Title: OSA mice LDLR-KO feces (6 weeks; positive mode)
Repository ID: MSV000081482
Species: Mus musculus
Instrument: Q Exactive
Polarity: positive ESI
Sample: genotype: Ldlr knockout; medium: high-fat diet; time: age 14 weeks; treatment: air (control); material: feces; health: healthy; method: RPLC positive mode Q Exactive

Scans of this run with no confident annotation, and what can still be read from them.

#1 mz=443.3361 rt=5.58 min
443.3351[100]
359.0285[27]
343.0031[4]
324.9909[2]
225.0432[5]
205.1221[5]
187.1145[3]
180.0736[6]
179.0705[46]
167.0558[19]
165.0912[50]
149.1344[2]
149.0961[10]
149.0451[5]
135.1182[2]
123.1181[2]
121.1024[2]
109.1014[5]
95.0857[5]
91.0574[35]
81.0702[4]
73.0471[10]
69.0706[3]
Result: Ion formula probably C23H48NaO6+. Another ion of the same compound would help confirm this.

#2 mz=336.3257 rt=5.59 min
336.3259[25] [C22H42NO+ precursor]
320.3023[18]
319.2992[49] [C22H39O+]
301.2884[33] [C22H37+]
161.1326[16] [C12H17+]
149.1325[16] [C11H17+]
147.1190[22]
137.1327[16] [C10H17+]
135.1169[25] [C10H15+]
133.1031[21]
123.1171[35] [C9H15+]
121.1014[28] [C9H13+]
119.0858[15] [C9H11+]
114.0916[16] [C6H12NO+]
111.1170[20] [C8H15+]
109.1013[61] [C8H13+]
107.0857[21] [C8H11+]
97.1013[48] [C7H13+]
95.0856[100] [C7H11+]
93.0699[15] [C7H9+]
85.1013[15] [C6H13+]
83.0857[67] [C6H11+]
81.0701[77] [C6H9+]
71.0859[28] [C5H11+]
69.0702[62] [C5H9+]
67.0546[41] [C5H7+]
57.0704[36] [C4H9+]
55.0547[29] [C4H7+]
Result: Tentatively the lipid FA 22:2 amide (C22H41NO, [M+H]+). Estimated probability 0.61.

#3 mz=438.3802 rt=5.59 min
422.3571[5]
421.3532[14] [C23H49O6+]
240.1522[7]
239.1489[52] [C10H23O6+]
195.1232[5] [C8H19O5+]
177.1125[12]
151.0967[5] [C6H15O4+]
134.0897[5]
133.0862[69]
90.0631[6]
89.0598[100]
87.0442[11] [C4H7O2+]
85.1013[20] [C6H13+]
71.0858[32] [C5H11+]
57.0704[30] [C4H9+]
Result: Likely formula C23H48O6 ([M+NH4]+, ion C23H52NO6+). Class: Organooxygen compounds. Estimated probability 0.89.
Ranked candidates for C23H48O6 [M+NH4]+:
  30% 2-[2-[2-[2-(2-tridecoxyethoxy)ethoxy]ethoxy]ethoxy]ethanol, CCCCCCCCCCCCCOCCOCCOCCOCCOCCO
  7% CCCCCCCCCCCC(C)OCCOCCOCCOCCOCCO (in silico)
  63% none of these

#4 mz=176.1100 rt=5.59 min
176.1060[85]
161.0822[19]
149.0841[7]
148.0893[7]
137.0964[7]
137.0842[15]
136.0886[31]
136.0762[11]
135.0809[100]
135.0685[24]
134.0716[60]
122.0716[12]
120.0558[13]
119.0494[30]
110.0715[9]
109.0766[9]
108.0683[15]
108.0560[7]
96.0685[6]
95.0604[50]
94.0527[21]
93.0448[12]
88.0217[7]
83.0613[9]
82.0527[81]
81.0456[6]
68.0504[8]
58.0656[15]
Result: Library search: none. Formula: undetermined. Fragments with one fitting formula: 58.0656 C3H8N+.

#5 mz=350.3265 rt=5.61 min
333.3013[5] [C19H41O4+]
152.0999[7]
151.0967[100] [C6H15O4+]
133.0862[17]
109.1012[6] [C8H13+]
107.0704[6] [C4H11O3+]
95.0855[6] [C7H11+]
90.0630[5]
89.0598[85]
85.1013[20] [C6H13+]
81.0700[6] [C6H9+]
71.0858[31] [C5H11+]
57.0704[33] [C4H9+]
Result: [M+NH4]+ of C19H40O4; a weak lead is 2-[2-(2-tridecoxyethoxy)ethoxy]ethanol, CCCCCCCCCCCCCOCCOCCOCCO or something close to it. Class: Organooxygen compounds. Estimated probability 0.58.
Ranked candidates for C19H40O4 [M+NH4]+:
  58% 2-[2-(2-tridecoxyethoxy)ethoxy]ethanol, CCCCCCCCCCCCCOCCOCCOCCO
  7% 2-[2-[2-(11-methyldodecoxy)ethoxy]ethoxy]ethanol, CC(C)CCCCCCCCCCOCCOCCOCCO
  35% none of these

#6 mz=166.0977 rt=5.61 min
166.0974[37] [C8H12N3O+ precursor]
150.1026[19]
150.0659[4] [C7H8N3O+]
148.0870[15] [C8H10N3+]
138.1029[4] [C7H12N3+]
126.1027[8]
126.0664[6] [C5H8N3O+]
125.0824[100]
124.0872[98] [C6H10N3+]
123.0919[8] [C7H11N2+]
122.0715[12] [C6H8N3+]
120.0811[7]
115.9642[7]
112.0872[5] [C5H10N3+]
111.0918[10] [C6H11N2+]
109.0761[22] [C6H9N2+]
107.0605[11] [C6H7N2+]
98.0714[6] [C4H8N3+]
97.0761[8] [C5H9N2+]
85.0761[8] [C4H9N2+]
84.0809[5] [C5H10N+]
84.0445[6] [C4H6NO+]
83.0605[27] [C4H7N2+]
82.0652[5] [C5H8N+]
70.0654[7] [C4H8N+]
68.0498[5] [C4H6N+]
59.0608[13] [C2H7N2+]
56.0500[6] [C3H6N+]
Result: Likely formula C8H11N3O ([M+H]+, ion C8H12N3O+). This scan alone may not settle the call. Estimated probability 0.82.
Ranked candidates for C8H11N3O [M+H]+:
  7% N-(2,5-dimethylpyrimidin-4-yl)acetamide, CC(=O)Nc1nc(C)ncc1C (in silico)
  3% CC(=O)Nc1cnc(C)nc1C (in silico)
  3% CC(=O)Nc1nc(C)cnc1C (in silico)
  87% none of these

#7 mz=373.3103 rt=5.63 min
357.2792[4] [C24H37O2+]
355.2628[9]
333.1515[9]
150.0997[14]
149.0963[100] [C10H13O+]
121.1013[4] [C9H13+]
109.1012[5] [C8H13+]
95.0856[6] [C7H11+]
81.0701[7] [C6H9+]
Result: Ion formula probably C25H41O2+. Another ion of the same compound would help confirm this. Estimated probability 0.60.

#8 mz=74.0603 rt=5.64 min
74.0603[100] [C3H8NO+ precursor]
58.0292[3] [C2H4NO+]
57.0452[2]
57.0340[3] [C3H5O+]
56.0500[42] [C3H6N+]
Result: Likely formula C3H7NO ([M+H]+, ion C3H8NO+). Estimated probability 0.96.
Ranked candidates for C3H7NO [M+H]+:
  42% Aminoacetone, CC(=O)CN
  6% Acetone oxime, CC(C)=NO
  3% N-Methylacetamide, CNC(C)=O
  3% 3-Aminopropanal, NCCC=O
  46% none of these

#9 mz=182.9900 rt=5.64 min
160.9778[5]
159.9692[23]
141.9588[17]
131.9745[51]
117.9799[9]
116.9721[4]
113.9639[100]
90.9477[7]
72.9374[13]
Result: Likely inorganic or metal-containing ion. Estimated probability 0.80.

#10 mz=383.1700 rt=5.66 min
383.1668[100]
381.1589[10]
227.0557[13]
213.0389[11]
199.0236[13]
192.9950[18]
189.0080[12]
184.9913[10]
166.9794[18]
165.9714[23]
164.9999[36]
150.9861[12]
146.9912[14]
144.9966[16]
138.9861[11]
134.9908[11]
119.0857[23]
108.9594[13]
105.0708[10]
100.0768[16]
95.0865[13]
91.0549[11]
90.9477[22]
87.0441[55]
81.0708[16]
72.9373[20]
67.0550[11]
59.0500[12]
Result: Likely iron adduct ion: FeC14H35N2O4S+. Estimated probability 0.77.

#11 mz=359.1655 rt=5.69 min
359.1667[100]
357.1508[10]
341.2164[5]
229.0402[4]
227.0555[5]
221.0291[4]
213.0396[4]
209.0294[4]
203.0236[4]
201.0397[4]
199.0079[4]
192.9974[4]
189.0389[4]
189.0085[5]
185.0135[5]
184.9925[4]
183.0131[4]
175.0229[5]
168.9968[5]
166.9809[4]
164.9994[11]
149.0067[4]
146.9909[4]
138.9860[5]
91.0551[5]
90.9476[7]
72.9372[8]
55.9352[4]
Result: Likely iron adduct ion: FeC17H34NOCl+. This scan alone may not settle the call. Estimated probability 0.64.

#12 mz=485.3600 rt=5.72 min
485.3585[100] [C29H50NaO4+ precursor]
323.2878[3]
322.2794[17]
321.2759[39] [C19H38NaO2+]
321.2411[2]
85.0761[15]
Result: [M+Na]+ of C29H50O4; a weak lead is Cc1c(C)c2c(c(C)c1O)CCC(C)(CCCC(C)CCCC(C)(O)CCCC(C)(C)O)O2 or something close to it. Class: Prenol lipids. Another ion of the same compound would help confirm this. Estimated probability 0.51.

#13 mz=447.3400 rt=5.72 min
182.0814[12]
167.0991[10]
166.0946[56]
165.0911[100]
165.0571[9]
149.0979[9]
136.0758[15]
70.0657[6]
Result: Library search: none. Candidate ion formulas, none certain: C23H47N2O6+ 0.14. Fragments with one fitting formula: 70.0657 C4H8N+.

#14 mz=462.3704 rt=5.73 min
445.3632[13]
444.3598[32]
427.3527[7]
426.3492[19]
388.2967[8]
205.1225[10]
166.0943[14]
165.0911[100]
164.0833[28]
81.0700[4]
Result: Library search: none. Candidate ion formulas, none certain: C25H53NO4P+ 0.85; C27H48N3O3+ 0.12. Top candidate: [M+H]+ of C25H52NO4P. If C25H53NO4P+: main product ions: 444.3598 C25H51NO3P+, 388.2967 C21H43NO3P+, 81.0700 C6H9+. Neutral losses: H2O to 444.3598, 2 H2O to 426.3492.

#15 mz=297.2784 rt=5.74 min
265.2521[68] [C18H33O+]
248.2450[21]
247.2417[99] [C18H31+]
177.1640[24]
163.1481[34] [C12H19+]
149.1326[64] [C11H17+]
139.1120[21] [C9H15O+]
135.1170[92] [C10H15+]
125.0963[25] [C8H13O+]
123.1168[24] [C9H15+]
121.1012[88] [C9H13+]
111.1169[47] [C8H15+]
111.0805[31] [C7H11O+]
109.1012[56] [C8H13+]
107.0855[53] [C8H11+]
97.1012[90] [C7H13+]
97.0648[38] [C6H9O+]
95.0855[87] [C7H11+]
93.0698[43] [C7H9+]
85.1012[36] [C6H13+]
83.0856[100] [C6H11+]
81.0700[76] [C6H9+]
79.0543[17] [C6H7+]
71.0858[55] [C5H11+]
69.0702[98] [C5H9+]
67.0545[36] [C5H7+]
57.0703[75] [C4H9+]
55.0547[36] [C4H7+]
Result: Tentatively the lipid FA 18:1 methyl ester (C19H36O2, [M+H]+). Estimated probability 0.65.

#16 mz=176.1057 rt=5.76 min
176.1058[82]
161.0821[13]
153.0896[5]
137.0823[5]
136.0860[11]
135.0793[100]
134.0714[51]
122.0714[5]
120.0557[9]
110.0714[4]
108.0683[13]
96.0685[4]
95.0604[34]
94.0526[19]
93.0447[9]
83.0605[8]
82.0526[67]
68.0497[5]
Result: Ion formula probably C11H14NO+. The call may need more than this one scan.

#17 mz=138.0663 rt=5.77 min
138.0665[29] [C6H8N3O+ precursor]
122.0713[67]
121.0761[20]
116.9719[22]
113.9638[8]
111.0917[12]
111.0553[39] [C5H7N2O+]
110.0714[11] [C5H8N3+]
99.0552[18] [C4H7N2O+]
98.0712[100]
97.0760[52]
97.0638[9]
97.0397[8] [C4H5N2O+]
96.0807[15]
96.0556[27] [C4H6N3+]
95.0603[28] [C5H7N2+]
94.0650[9]
83.0604[13] [C4H7N2+]
82.0652[8] [C5H8N+]
81.0448[16] [C4H5N2+]
80.0496[8] [C5H6N+]
71.0606[7] [C3H7N2+]
70.0654[14] [C4H8N+]
69.0450[19] [C3H5N2+]
68.0498[10] [C4H6N+]
58.0655[9]
58.0292[10] [C2H4NO+]
56.0499[50] [C3H6N+]
Result: Ion formula probably C6H8N3O+. Estimated probability 0.74.

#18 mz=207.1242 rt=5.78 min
207.1269[23]
166.1109[42] [C9H14N2O+•]
166.0987[29]
165.1134[100] [C8H13N4+]
164.1180[20] [C9H14N3+]
163.0977[40] [C8H11N4+]
161.0822[29] [C8H9N4+]
150.1045[43]
150.0663[36] [C7H8N3O+]
149.0839[21] [C9H11NO+•]
148.0868[37] [C8H10N3+]
138.1028[22] [C7H12N3+]
137.0824[40] [C6H9N4+]
134.0714[21] [C7H8N3+]
124.0871[61] [C6H10N3+]
123.0918[21] [C7H11N2+]
122.0713[39] [C6H8N3+]
115.9641[34]
112.0871[28] [C5H10N3+]
111.0917[36] [C6H11N2+]
110.0714[27] [C5H8N3+]
109.0760[35] [C6H9N2+]
98.0712[21] [C4H8N3+]
97.0760[36] [C5H9N2+]
95.0603[22] [C5H7N2+]
83.0604[41] [C4H7N2+]
70.0654[25] [C4H8N+]
59.0608[22] [C2H7N2+]
Result: Ion formula probably C10H15N4O+. Another ion of the same compound would help confirm this. Estimated probability 0.81.

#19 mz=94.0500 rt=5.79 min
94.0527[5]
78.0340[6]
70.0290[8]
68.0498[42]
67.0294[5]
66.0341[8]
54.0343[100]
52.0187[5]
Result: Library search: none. Formula: undetermined.
